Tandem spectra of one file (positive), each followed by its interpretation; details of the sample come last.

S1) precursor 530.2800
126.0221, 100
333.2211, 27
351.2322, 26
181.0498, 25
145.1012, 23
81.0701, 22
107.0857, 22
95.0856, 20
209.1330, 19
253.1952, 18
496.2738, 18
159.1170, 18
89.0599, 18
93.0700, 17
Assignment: Best ion formula, uncertain: C26H44NO8S+. Retention 2.4 min.
Structure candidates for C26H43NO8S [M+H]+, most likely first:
- CC(C=CC(=O)NCCS(=O)(=O)O)C1CCC2C3C(O)C(O)C4CC(O)CCC4(C)C3CC(O)C12C, p=9%
- CC(CCC(=O)NCCS(=O)(=O)O)C1CCC2C3C(OO)C=C4CC(O)CCC4(C)C3CC(O)C12C (in silico), p=3%
- other, p=88%
Peak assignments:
- 81.0701 C6H9+
- 89.0599 C4H9O2+
- 93.0700 C7H9+
- 95.0856 C7H11+
- 107.0857 C8H11+
- 126.0221 C2H8NO3S+
- 145.1012 C11H13+
- 159.1170 C12H15+
- 181.0498 C9H9O4+
- 209.1330 C16H17+
- 253.1952 C19H25+
- 333.2211 C24H29O+
- 351.2322 C24H31O2+

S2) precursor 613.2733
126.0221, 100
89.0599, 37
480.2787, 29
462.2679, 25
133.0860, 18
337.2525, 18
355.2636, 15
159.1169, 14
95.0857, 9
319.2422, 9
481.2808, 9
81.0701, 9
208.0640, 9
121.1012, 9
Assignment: Small ions: 159.1169 C12H15+, 95.0857 C7H11+, 89.0599 C4H9O2+, 81.0701 C6H9+. Often a marker: 89.0599 (polyethylene glycol unit); isomers are possible. Retention 2.4 min.

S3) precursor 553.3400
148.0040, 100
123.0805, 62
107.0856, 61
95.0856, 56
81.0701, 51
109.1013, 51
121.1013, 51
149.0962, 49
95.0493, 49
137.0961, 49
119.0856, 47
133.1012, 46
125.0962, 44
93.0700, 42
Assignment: Small ions: 133.1012 C10H13+, 119.0856 C9H11+, 109.1013 C8H13+, 107.0856 C8H11+, 95.0856 C7H11+, 93.0700 C7H9+, 81.0701 C6H9+. Retention 2.4 min.

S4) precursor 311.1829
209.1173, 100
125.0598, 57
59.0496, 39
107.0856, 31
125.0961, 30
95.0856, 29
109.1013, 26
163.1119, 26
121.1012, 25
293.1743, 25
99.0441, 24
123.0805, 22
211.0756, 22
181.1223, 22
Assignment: Small ions: 109.1013 C8H13+, 107.0856 C8H11+, 95.0856 C7H11+, 59.0496 C3H7O+. Retention 2.4 min.

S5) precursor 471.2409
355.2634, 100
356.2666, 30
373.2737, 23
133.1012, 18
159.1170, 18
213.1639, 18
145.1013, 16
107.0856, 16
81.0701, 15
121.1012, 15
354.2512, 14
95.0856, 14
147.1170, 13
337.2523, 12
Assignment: Best ion formula, uncertain: C24H39O7S+. Likely class: Steroids and steroid derivatives. Retention 2.4 min.
Peak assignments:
- 81.0701 C6H9+
- 95.0856 C7H11+
- 107.0856 C8H11+
- 133.1012 C10H13+
- 145.1013 C11H13+
- 147.1170 C11H15+
- 159.1170 C12H15+
- 213.1639 C16H21+
- 373.2737 C24H37O3+ loss of H2O4S

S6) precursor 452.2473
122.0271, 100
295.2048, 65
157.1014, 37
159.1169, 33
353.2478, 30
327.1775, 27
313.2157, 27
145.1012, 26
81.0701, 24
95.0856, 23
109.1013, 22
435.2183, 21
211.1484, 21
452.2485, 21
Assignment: C24H38NO5S+; most likely C24H37NO5S as [M+H]+. No structure assigned. Likely class: Steroids and steroid derivatives. This scan alone may not settle the call. Retention 2.4 min.
Peak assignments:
- 81.0701 C6H9+
- 95.0856 C7H11+
- 109.1013 C8H13+
- 122.0271 C3H8NO2S+
- 145.1012 C11H13+
- 157.1014 C12H13+
- 159.1169 C12H15+
- 211.1484 C16H19+
- 295.2048 C21H27O+
- 313.2157 C21H29O2+
- 327.1775 C21H27OS+
- 353.2478 C24H33O2+ loss of H5NO3S
- 435.2183 C24H35O5S+ loss of NH3
- 452.2485 C24H38NO5S+ (precursor)

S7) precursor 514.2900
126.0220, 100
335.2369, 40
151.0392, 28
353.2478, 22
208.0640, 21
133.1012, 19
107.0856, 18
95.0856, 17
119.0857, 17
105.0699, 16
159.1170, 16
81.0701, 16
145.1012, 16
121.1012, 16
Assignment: Ranked ion formulas (unconfirmed): C28H40N3O6+ 0.11; C24H46NNaO7P+ 0.10. Small ions: 159.1170 C12H15+, 145.1012 C11H13+, 133.1012 C10H13+, 119.0857 C9H11+, 107.0856 C8H11+, 105.0699 C8H9+, 95.0856 C7H11+, 81.0701 C6H9+. Retention 2.4 min.

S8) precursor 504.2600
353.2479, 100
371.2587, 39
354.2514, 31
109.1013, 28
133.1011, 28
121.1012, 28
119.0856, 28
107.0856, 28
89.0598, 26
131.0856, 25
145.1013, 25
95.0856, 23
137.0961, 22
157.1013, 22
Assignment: Best ion formula, uncertain: C24H42NO8S+. This scan alone may not settle the call. Retention 2.4 min.
Peak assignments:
- 89.0598 C4H9O2+
- 95.0856 C7H11+
- 107.0856 C8H11+
- 109.1013 C8H13+
- 119.0856 C9H11+
- 131.0856 C10H11+
- 133.1011 C10H13+
- 137.0961 C9H13O+
- 145.1013 C11H13+
- 157.1013 C12H13+

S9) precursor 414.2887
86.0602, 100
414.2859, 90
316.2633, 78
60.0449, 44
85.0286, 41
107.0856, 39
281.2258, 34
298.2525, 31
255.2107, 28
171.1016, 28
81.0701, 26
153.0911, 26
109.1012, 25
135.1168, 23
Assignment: Small ions: 135.1168 C10H15+, 109.1012 C8H13+, 107.0856 C8H11+, 86.0602 C4H8NO+, 85.0286 C4H5O2+, 81.0701 C6H9+, 60.0449 C2H6NO+. Retention 2.4 min.

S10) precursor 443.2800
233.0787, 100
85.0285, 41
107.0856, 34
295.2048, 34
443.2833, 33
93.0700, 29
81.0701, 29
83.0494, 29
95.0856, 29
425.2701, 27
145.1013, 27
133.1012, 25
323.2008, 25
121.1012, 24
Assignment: Precursor loses H2O to 425.2701. Small ions: 145.1013 C11H13+, 133.1012 C10H13+, 107.0856 C8H11+, 95.0856 C7H11+, 93.0700 C7H9+, 85.0285 C4H5O2+, 83.0494 C5H7O+, 81.0701 C6H9+. Retention 2.4 min.

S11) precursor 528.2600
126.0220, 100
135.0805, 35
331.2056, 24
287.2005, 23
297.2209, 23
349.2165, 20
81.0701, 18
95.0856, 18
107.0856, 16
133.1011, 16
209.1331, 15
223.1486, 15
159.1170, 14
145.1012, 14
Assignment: Best ion formula, uncertain: C26H42NO8S+. This scan alone may not settle the call. Retention 2.5 min.
Peak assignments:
- 81.0701 C6H9+
- 95.0856 C7H11+
- 107.0856 C8H11+
- 126.0220 C2H8NO3S+
- 133.1011 C10H13+
- 135.0805 C9H11O+
- 145.1012 C11H13+
- 159.1170 C12H15+
- 209.1331 C16H17+
- 223.1486 C17H19+
- 287.2005 C19H27O2+
- 297.2209 C21H29O+
- 331.2056 C24H27O+
- 349.2165 C24H29O2+

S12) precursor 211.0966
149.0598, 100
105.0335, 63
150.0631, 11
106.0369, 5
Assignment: [M+H]+ of C11H14O4; a weak lead is 2-(2-Hydroxyethoxy)ethyl benzoate, O=C(OCCOCCO)c1ccccc1 or something close to it. Likely class: Benzene and substituted derivatives. Retention 2.5 min.
Structure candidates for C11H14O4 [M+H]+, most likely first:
- 2-(2-Hydroxyethoxy)ethyl benzoate, O=C(OCCOCCO)c1ccccc1, p=44%
- other, p=56%
Peak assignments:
- 105.0335 C7H5O+
- 149.0598 C9H9O2+ loss of C2H6O2

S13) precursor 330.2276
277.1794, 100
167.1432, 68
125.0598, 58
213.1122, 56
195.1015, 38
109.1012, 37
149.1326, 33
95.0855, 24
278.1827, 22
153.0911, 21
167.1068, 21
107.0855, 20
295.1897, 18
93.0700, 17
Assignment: C17H32NO5+; most likely C17H28O5 as [M+NH4]+. No structure assigned. Retention 2.5 min.
Peak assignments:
- 93.0700 C7H9+
- 95.0855 C7H11+
- 107.0855 C8H11+
- 109.1012 C8H13+
- 125.0598 C7H9O2+
- 149.1326 C11H17+
- 153.0911 C9H13O2+
- 167.1068 C10H15O2+
- 167.1432 C11H19O+
- 213.1122 C11H17O4+
- 277.1794 C17H25O3+ loss of 2 H2O + NH3
- 295.1897 C17H27O4+ loss of H2O + NH3

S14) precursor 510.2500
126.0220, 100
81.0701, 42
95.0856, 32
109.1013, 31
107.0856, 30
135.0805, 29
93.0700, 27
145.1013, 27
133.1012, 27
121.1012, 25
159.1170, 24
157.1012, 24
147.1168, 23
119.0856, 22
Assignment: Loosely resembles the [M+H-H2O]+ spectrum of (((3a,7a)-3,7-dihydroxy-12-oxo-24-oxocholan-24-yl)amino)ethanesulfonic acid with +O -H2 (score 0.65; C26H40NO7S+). Ranked ion formulas (unconfirmed): C26H40NO7S+ 0.11. Small ions: 159.1170 C12H15+, 157.1012 C12H13+, 147.1168 C11H15+, 145.1013 C11H13+, 133.1012 C10H13+, 119.0856 C9H11+, 109.1013 C8H13+, 107.0856 C8H11+, 95.0856 C7H11+, 93.0700 C7H9+, 81.0701 C6H9+. Retention 2.5 min.

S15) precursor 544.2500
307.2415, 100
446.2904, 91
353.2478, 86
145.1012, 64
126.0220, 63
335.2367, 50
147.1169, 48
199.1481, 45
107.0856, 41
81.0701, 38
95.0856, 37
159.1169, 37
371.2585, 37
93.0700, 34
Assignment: Small ions: 159.1169 C12H15+, 147.1169 C11H15+, 145.1012 C11H13+, 107.0856 C8H11+, 95.0856 C7H11+, 93.0700 C7H9+, 81.0701 C6H9+. Retention 2.5 min.

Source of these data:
Source: Homo sapiens
MS platform: Q Exactive
Extract: ethanol-water (9:1)
Material: feces
Method: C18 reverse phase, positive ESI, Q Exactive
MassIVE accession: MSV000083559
